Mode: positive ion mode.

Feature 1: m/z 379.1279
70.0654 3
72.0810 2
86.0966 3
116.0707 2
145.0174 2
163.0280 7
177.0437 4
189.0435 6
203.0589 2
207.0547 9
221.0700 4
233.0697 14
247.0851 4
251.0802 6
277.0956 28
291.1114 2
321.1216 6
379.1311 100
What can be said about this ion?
Likely metal adduct ion. tR 135 s.

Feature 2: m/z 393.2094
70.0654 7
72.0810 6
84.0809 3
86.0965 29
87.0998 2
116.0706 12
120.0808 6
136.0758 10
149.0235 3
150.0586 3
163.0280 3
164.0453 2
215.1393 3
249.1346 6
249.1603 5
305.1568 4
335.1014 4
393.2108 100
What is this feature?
Fragments with one fitting formula: 120.0808 C8H10N+, 116.0706 C5H10NO2+, 86.0965 C5H12N+, 84.0809 C5H10N+, 72.0810 C4H10N+, 70.0654 C4H8N+. No confident formula. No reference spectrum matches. tR 136 s.

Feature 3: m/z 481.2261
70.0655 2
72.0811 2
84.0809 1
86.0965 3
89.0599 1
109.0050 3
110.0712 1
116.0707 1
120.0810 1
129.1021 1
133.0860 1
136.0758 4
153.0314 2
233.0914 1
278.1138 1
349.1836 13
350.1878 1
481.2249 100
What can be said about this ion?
Likely formula C20H34N4O8 ([M+Na]+, ion C20H34N4NaO8+). Another ion of the same compound would help confirm this. tR 137 s.
Peak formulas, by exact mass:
m/z 481.2249 precursor
m/z 278.1138 C13H16N3O4+
m/z 233.0914 C12H13N2O3+
m/z 153.0314 C9H6NaO+
m/z 136.0758 C8H10NO+
m/z 129.1021 C6H13N2O+
m/z 120.0810 C8H10N+
m/z 116.0707 C5H10NO2+
m/z 110.0712 C5H8N3+
m/z 89.0599 C4H9O2+
m/z 86.0965 C5H12N+
m/z 84.0809 C5H10N+
m/z 72.0811 C4H10N+
m/z 70.0655 C4H8N+

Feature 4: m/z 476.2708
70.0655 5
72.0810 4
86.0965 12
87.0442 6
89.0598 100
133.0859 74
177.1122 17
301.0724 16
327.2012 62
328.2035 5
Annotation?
Likely formula C19H38O12 ([M+NH4]+, ion C19H42NO12+). tR 138 s.
Peak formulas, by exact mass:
m/z 327.2012 C14H31O8+
m/z 177.1122 C8H17O4+
m/z 89.0598 C4H9O2+
m/z 87.0442 C4H7O2+
Chance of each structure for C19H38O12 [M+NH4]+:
OCCOCCOCCOCCOCCOCCOCCOC1OCC(O)C(O)C1O (in silico), p=14%
OCCOCCOCCOCCOCCOCCOCCOC1OC(CO)C(O)C1O (in silico), p=3%
not listed, p=83%

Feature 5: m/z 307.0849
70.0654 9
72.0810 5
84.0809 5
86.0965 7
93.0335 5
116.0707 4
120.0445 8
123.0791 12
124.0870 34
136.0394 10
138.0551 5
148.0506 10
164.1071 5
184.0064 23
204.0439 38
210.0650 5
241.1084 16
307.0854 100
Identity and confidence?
Tentatively Cc1cc(C)nc(NS(=O)(=O)c2ccc(NC=O)cc2)n1 (C13H14N4O3S, [M+H]+). Likely class: Benzene and substituted derivatives. tR 139 s.
Peak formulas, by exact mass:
m/z 307.0854 precursor
m/z 241.1084 C13H13N4O+ loss of H2O2S
m/z 210.0650 C12H8N3O+ loss of CH7NO2S
m/z 204.0439 C6H10N3O3S+
m/z 184.0064 C7H6NO3S+
m/z 164.1071 C10H14NO+
m/z 148.0506 C7H6N3O+
m/z 138.0551 C7H8NO2+
m/z 136.0394 C7H6NO2+
m/z 124.0870 C6H10N3+
m/z 123.0791 C6H9N3+•
m/z 120.0445 C7H6NO+
m/z 116.0707 C5H10NO2+
m/z 93.0335 C6H5O+
m/z 84.0809 C5H10N+
m/z 72.0810 C4H10N+
m/z 70.0654 C4H8N+
Chance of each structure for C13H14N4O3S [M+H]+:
Cc1cc(C)nc(NS(=O)(=O)c2ccc(NC=O)cc2)n1, p=70%
not listed, p=30%

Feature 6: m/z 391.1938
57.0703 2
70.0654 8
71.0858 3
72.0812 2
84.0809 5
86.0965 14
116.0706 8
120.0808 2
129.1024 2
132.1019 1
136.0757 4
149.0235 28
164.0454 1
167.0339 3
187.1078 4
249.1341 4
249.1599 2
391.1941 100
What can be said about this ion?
Fragments with one fitting formula: 129.1024 C6H13N2O+, 120.0808 C8H10N+, 116.0706 C5H10NO2+, 86.0965 C5H12N+, 84.0809 C5H10N+, 72.0812 C4H10N+, 71.0858 C5H11+, 70.0654 C4H8N+, 57.0703 C4H9+. No confident formula. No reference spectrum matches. tR 140 s.

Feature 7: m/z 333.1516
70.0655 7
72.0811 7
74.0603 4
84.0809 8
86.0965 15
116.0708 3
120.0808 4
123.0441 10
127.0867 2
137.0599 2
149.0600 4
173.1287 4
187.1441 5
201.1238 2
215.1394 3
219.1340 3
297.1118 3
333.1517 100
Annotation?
Fragments with one fitting formula: 127.0867 C6H11N2O+, 120.0808 C8H10N+, 116.0708 C5H10NO2+, 86.0965 C5H12N+, 84.0809 C5H10N+, 74.0603 C3H8NO+, 72.0811 C4H10N+, 70.0655 C4H8N+. No confident formula. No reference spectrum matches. tR 140 s.

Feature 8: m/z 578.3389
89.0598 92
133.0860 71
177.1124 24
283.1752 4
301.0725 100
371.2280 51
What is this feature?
Ion formula probably C28H45N6O7+. What was isolated is the M+1 isotope of that ion. tR 141 s.

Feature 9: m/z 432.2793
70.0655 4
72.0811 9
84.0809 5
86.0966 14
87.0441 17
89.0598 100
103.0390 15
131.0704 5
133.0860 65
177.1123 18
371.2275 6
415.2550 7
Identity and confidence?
Likely Nonaethylene glycol, OCCOCCOCCOCCOCCOCCOCCOCCOCCO (C18H38O10, [M+NH4]+). Likely class: Organooxygen compounds. tR 142 s.
Peak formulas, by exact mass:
m/z 415.2550 C18H39O10+ loss of NH3
m/z 371.2275 C16H35O9+ from *OCCOCCOCCOCCOCCOCCOCCOCCO
m/z 177.1123 C8H17O4+ from *CCOCCOCCOCCO
m/z 131.0704 C6H11O3+
m/z 103.0390 C4H7O3+
m/z 89.0598 C4H9O2+ from *CCOCCO
m/z 87.0441 C4H7O2+
Chance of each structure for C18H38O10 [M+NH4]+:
Nonaethylene glycol, OCCOCCOCCOCCOCCOCCOCCOCCOCCO, p=84%
not listed, p=16%

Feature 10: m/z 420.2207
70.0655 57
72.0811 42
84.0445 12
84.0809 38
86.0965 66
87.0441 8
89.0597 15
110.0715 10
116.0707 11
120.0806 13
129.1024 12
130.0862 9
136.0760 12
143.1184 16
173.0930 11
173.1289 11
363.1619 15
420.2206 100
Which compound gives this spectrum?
Fragments with one fitting formula: 143.1184 C7H15N2O+, 136.0760 C8H10NO+, 129.1024 C6H13N2O+, 120.0806 C8H10N+, 116.0707 C5H10NO2+, 89.0597 C4H9O2+, 87.0441 C4H7O2+, 86.0965 C5H12N+, 84.0809 C5H10N+, 84.0445 C4H6NO+, 72.0811 C4H10N+, 70.0655 C4H8N+. No confident formula. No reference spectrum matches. tR 142 s.

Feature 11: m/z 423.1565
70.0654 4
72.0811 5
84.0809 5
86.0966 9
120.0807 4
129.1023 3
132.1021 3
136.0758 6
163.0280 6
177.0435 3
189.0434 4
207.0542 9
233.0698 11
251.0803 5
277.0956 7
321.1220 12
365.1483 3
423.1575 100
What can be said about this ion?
Fragments with one fitting formula: 136.0758 C8H10NO+, 132.1021 C6H14NO2+, 120.0807 C8H10N+, 86.0966 C5H12N+, 84.0809 C5H10N+, 72.0811 C4H10N+, 70.0654 C4H8N+. No confident formula. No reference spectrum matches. tR 142 s.

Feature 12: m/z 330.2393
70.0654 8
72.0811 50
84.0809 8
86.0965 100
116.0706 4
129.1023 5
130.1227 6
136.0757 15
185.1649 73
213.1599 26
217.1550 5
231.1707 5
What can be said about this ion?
Likely formula C16H31N3O4 ([M+H]+, ion C16H32N3O4+). tR 143 s.
Peak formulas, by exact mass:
m/z 231.1707 C11H23N2O3+ loss of C5H9NO
m/z 217.1550 C10H21N2O3+
m/z 213.1599 C11H21N2O2+
m/z 185.1649 C10H21N2O+
m/z 136.0757 C8H10NO+
m/z 130.1227 C7H16NO+
m/z 129.1023 C6H13N2O+
m/z 116.0706 C5H10NO2+
m/z 86.0965 C5H12N+
m/z 84.0809 C5H10N+
m/z 72.0811 C4H10N+
m/z 70.0654 C4H8N+
Chance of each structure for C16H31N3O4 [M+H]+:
Leu-Val-Val, CC(C)CC(N)C(=O)NC(C(=O)NC(C(=O)O)C(C)C)C(C)C, p=11%
Ile-Val-Val, CCC(C)C(N)C(=O)NC(C(=O)NC(C(=O)O)C(C)C)C(C)C, p=5%
Val-Ile-Val, CCC(C)C(NC(=O)C(N)C(C)C)C(=O)NC(C(=O)O)C(C)C, p=5%
Val-Leu-Val, CC(C)CC(NC(=O)C(N)C(C)C)C(=O)NC(C(=O)O)C(C)C, p=3%
not listed, p=76%

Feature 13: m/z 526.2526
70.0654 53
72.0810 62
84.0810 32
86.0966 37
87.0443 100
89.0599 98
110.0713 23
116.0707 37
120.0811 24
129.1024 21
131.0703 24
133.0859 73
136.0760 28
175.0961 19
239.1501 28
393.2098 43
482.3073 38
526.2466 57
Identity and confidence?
Fragments with one fitting formula: 136.0760 C8H10NO+, 129.1024 C6H13N2O+, 120.0811 C8H10N+, 116.0707 C5H10NO2+, 89.0599 C4H9O2+, 87.0443 C4H7O2+, 86.0966 C5H12N+, 84.0810 C5H10N+, 72.0810 C4H10N+, 70.0654 C4H8N+. No confident formula. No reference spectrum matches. tR 143 s.

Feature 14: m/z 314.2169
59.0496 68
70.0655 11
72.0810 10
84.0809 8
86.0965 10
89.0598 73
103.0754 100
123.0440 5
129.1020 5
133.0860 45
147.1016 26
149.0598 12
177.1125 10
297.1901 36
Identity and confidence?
Likely hexaethylene glycol monomethyl ether, COCCOCCOCCOCCOCCOCCO (C13H28O7, [M+NH4]+). Likely class: Organooxygen compounds. tR 143 s.
Peak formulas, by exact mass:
m/z 297.1901 C13H29O7+ loss of NH3
m/z 149.0598 C9H9O2+
m/z 147.1016 C7H15O3+ from *CCOCCOCCOC
m/z 123.0440 C7H7O2+
m/z 103.0754 C5H11O2+ from *CCOCCOC
m/z 89.0598 C4H9O2+
m/z 59.0496 C3H7O+
Chance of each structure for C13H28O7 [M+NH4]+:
hexaethylene glycol monomethyl ether, COCCOCCOCCOCCOCCOCCO, p=77%
not listed, p=23%

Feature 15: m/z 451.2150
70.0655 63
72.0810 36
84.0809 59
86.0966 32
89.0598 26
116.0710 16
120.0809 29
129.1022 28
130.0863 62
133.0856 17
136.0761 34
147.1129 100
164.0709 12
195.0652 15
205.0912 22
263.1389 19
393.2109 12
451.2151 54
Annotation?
Fragments with one fitting formula: 136.0761 C8H10NO+, 120.0809 C8H10N+, 116.0710 C5H10NO2+, 89.0598 C4H9O2+, 86.0966 C5H12N+, 84.0809 C5H10N+, 72.0810 C4H10N+, 70.0655 C4H8N+. No confident formula. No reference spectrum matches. tR 144 s.

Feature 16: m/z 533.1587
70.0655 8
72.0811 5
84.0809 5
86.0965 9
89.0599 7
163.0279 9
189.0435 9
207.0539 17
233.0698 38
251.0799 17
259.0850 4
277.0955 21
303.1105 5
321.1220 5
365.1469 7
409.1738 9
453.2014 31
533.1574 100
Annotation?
Losses from the precursor: SO3 to 453.2014. Fragments with one fitting formula: 89.0599 C4H9O2+, 86.0965 C5H12N+, 84.0809 C5H10N+, 72.0811 C4H10N+, 70.0655 C4H8N+. No confident formula. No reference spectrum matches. tR 144 s.

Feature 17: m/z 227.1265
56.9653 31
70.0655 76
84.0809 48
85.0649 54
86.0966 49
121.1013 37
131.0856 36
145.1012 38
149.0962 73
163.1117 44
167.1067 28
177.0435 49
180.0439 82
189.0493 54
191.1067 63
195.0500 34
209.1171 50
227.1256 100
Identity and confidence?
Losses from the precursor: H2O to 209.1171, 2 H2O to 191.1067, C2H4O2 to 167.1067, CH2O2 + H2O to 163.1117. Fragments with one fitting formula: 86.0966 C5H12N+, 84.0809 C5H10N+, 70.0655 C4H8N+. No confident formula. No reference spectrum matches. tR 144 s.

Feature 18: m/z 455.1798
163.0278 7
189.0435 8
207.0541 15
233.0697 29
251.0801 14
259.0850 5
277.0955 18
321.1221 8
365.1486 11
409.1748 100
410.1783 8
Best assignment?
Likely metal adduct ion. tR 145 s.

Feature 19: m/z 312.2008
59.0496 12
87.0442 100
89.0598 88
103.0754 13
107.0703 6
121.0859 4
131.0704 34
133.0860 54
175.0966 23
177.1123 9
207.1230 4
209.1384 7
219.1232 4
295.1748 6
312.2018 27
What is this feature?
Likely formula C13H26O7 ([M+NH4]+, ion C13H30NO7+). tR 149 s.
Peak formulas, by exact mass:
m/z 312.2018 precursor
m/z 295.1748 C13H27O7+ loss of NH3
m/z 219.1232 C10H19O5+ loss of C3H11NO2
m/z 209.1384 C9H21O5+
m/z 207.1230 C9H19O5+
m/z 177.1123 C8H17O4+
m/z 131.0704 C6H11O3+
m/z 107.0703 C4H11O3+
m/z 103.0754 C5H11O2+
m/z 89.0598 C4H9O2+
m/z 87.0442 C4H7O2+
m/z 59.0496 C3H7O+
Chance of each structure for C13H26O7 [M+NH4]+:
COCCOCCOCCOCCOCCC(=O)OC, p=29%
OCCOCCOCCOCCOCCOCC1CO1, p=4%
COCCOCCOCCOCCOCCOCC=O, p=4%
not listed, p=63%

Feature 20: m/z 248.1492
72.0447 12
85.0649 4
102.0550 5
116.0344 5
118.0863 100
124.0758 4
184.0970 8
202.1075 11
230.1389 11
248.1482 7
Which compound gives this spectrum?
Likely CCOC(=O)CCNC(=O)C(O)C(C)(C)CO (C11H21NO5, [M+H]+). Likely class: Carboxylic acids and derivatives. tR 149 s.
Peak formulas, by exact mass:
m/z 248.1482 precursor
m/z 230.1389 C11H20NO4+ loss of H2O
m/z 202.1075 C9H16NO4+ loss of C2H6O
m/z 184.0970 C9H14NO3+ loss of C2H8O2
m/z 124.0758 C7H10NO+
m/z 118.0863 C5H12NO2+ from *NCCC(=O)OCC
m/z 116.0344 C4H6NO3+
m/z 102.0550 C4H8NO2+
m/z 85.0649 C5H9O+
m/z 72.0447 C3H6NO+
Chance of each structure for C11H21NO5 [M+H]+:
CCOC(=O)CCNC(=O)C(O)C(C)(C)CO, p=74%
not listed, p=26%

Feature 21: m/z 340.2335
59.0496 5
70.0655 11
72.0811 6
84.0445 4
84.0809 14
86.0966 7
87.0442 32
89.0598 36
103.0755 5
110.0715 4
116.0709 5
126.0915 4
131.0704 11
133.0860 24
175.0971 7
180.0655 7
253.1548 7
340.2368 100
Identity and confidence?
Fragments with one fitting formula: 126.0915 C7H12NO+, 116.0709 C5H10NO2+, 103.0755 C5H11O2+, 89.0598 C4H9O2+, 87.0442 C4H7O2+, 86.0966 C5H12N+, 84.0809 C5H10N+, 84.0445 C4H6NO+, 72.0811 C4H10N+, 70.0655 C4H8N+, 59.0496 C3H7O+. No confident formula. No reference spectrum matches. tR 150 s.

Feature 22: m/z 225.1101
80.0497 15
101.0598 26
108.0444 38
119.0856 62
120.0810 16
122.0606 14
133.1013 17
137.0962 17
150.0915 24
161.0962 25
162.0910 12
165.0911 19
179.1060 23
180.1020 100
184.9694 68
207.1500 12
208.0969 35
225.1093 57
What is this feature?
Losses from the precursor: CH2O2 to 179.1060. Fragments with one fitting formula: 120.0810 C8H10N+, 80.0497 C5H6N+. No confident formula. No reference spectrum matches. tR 151 s.

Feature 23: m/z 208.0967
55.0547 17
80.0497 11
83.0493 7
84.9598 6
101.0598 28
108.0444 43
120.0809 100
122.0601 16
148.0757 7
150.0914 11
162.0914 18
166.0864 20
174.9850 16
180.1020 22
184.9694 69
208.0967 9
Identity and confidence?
Likely formula C11H13NO3 ([M+H]+, ion C11H14NO3+). tR 151 s.
Peak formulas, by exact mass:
m/z 208.0967 precursor
m/z 180.1020 C10H14NO2+ loss of CO
m/z 166.0864 C9H12NO2+ loss of C2H2O
m/z 162.0914 C10H12NO+ loss of CH2O2
m/z 150.0914 C9H12NO+ loss of C2H2O2
m/z 148.0757 C9H10NO+ loss of C2H4O2
m/z 122.0601 C7H8NO+ loss of C4H6O2
m/z 120.0809 C8H10N+ loss of C3H4O3
m/z 108.0444 C6H6NO+
m/z 101.0598 C5H9O2+
m/z 83.0493 C5H7O+
m/z 80.0497 C5H6N+
m/z 55.0547 C4H7+

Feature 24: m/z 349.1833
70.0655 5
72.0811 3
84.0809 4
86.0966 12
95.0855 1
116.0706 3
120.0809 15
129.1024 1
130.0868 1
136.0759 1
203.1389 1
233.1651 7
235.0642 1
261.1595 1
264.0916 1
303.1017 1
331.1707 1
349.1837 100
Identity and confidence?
Fragments with one fitting formula: 136.0759 C8H10NO+, 130.0868 C6H12NO2+, 129.1024 C6H13N2O+, 120.0809 C8H10N+, 116.0706 C5H10NO2+, 95.0855 C7H11+, 86.0966 C5H12N+, 84.0809 C5H10N+, 72.0811 C4H10N+, 70.0655 C4H8N+. No confident formula. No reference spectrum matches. tR 152 s.

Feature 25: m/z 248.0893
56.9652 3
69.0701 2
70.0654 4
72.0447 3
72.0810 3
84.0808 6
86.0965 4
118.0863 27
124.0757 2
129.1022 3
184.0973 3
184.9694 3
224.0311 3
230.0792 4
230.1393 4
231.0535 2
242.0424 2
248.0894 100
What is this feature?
Ion formula probably C11H15NNaO4+. tR 153 s.
Peak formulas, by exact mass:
m/z 248.0894 precursor
m/z 230.0792 C11H13NNaO3+ loss of H2O
m/z 184.0973 C9H14NO3+ loss of C2HNaO
m/z 124.0757 C7H10NO+
m/z 118.0863 C5H12NO2+
m/z 86.0965 C5H12N+
m/z 84.0808 C5H10N+
m/z 72.0810 C4H10N+
m/z 72.0447 C3H6NO+
m/z 70.0654 C4H8N+
m/z 69.0701 C5H9+

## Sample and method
Sample origin: Homo sapiens
Instrument: Q Exactive
Study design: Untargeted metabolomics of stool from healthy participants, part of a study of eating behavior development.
Method: C18 RP-UHPLC, Q Exactive, positive mode
Clinical group: healthy
Extract: ethanol-water (9:1)
Material: stool
Study: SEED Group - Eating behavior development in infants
